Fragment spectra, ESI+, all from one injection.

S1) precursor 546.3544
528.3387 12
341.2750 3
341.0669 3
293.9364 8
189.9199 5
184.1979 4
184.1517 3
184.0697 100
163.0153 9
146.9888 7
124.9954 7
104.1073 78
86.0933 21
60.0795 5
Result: Composition C28H53NO7P+; not identified further. A better scan would help confirm this. tR 1.5 min.

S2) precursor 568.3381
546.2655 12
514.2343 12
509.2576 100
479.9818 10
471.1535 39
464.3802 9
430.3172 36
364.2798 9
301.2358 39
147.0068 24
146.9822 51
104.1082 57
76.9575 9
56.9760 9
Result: Composition C28H52NNaO7P+; not identified further. This ion alone may not settle the call. tR 1.5 min.

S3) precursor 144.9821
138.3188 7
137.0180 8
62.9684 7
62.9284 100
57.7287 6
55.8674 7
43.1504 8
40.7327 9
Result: Ion formula probably C2H7ClO3P+. Some main peaks are unassigned, so the spectrum may be mixed. tR 1.4 min.

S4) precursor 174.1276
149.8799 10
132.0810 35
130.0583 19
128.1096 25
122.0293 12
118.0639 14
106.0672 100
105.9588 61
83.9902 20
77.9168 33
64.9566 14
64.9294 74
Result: Neutral losses: C3H6 to 132.0810, C4H8 to 118.0639. Small ions: 132.0810 C9H10N+. tR 1.9 min.

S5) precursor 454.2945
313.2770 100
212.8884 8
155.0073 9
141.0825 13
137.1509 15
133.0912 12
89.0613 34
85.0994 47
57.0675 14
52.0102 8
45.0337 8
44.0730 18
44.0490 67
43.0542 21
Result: Ion formula probably C21H45NO7P+. tR 1.6 min.

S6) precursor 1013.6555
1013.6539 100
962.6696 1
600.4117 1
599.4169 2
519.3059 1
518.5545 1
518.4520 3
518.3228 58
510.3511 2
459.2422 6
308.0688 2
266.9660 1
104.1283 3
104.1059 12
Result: Likely the lipid LPC 16:0 (C24H50NO7P, [2M+Na]+). This ion alone may not settle the call. Confidence 0.81. tR 1.6 min.

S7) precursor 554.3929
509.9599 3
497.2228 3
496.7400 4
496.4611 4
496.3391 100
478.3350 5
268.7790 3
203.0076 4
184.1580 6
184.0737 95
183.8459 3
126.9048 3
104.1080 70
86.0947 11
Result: Likely formula C26H53N2O7P ([M+NH4]+, ion C26H57N3O7P+). Confidence 0.70. tR 1.6 min.

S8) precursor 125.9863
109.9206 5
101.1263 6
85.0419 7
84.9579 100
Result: Likely inorganic or metal-containing ion. Confidence 0.65. tR 1.6 min.

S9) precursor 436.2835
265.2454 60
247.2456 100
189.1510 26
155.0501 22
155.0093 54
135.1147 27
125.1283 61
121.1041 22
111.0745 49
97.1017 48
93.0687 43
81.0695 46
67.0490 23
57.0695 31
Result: Ion formula probably C21H43NO6P+. tR 1.8 min.

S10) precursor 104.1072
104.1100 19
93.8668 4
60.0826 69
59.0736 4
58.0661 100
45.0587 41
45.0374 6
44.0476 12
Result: Neutral losses: C2H6O to 58.0661. Composition C5H14NO+; not identified further. A better scan would help confirm this. tR 1.8 min.

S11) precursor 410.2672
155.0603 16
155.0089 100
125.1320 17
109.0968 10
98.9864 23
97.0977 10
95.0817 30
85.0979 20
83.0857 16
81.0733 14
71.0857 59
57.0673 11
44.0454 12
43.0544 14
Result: Small ions: 125.1320 C9H17+, 83.0857 C6H11+, 71.0857 C5H11+, 43.0544 C3H7+. tR 1.6 min.

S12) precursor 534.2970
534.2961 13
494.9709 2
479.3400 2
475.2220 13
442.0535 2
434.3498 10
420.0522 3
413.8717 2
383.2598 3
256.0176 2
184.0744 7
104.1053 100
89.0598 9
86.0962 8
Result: Neutral losses: C3H9N to 475.2220. Composition C24H50KNO7P+; not identified further. Some main peaks are unassigned, so the spectrum may be mixed. tR 1.6 min.

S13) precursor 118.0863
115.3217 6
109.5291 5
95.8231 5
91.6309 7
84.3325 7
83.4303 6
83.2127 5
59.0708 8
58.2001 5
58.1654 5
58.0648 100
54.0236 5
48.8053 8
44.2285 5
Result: Neutral losses: C2H4O2 to 58.0648. Composition C5H12NO2+; not identified further. Confidence 0.99. tR 1.5 min.

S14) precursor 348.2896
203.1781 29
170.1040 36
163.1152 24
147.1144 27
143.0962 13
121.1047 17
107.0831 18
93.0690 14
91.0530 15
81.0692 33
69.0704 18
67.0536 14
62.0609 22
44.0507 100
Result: Composition C22H38NO2+; not identified further. tR 1.9 min.

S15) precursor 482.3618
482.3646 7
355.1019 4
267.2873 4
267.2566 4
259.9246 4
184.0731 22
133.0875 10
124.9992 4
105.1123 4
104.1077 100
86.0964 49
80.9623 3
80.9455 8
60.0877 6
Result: Likely the lipid LPC O-16:0 (C24H52NO6P, [M+H]+). A better scan would help confirm this. Confidence 0.75. tR 1.8 min.

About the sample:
Sample origin: Canis lupus familiaris
Material: duodenum contents (pooled)
Method: LC-QTOF CSH column, positive mode, MS/MS
Project: Metabolomics Workbench ST000328 - GNPS - Primary metabolites at different points along dog gastrointestinal tract (CSH chromatography)
Keywords: Metabolomics Workbench, ST000328, Metabolomics
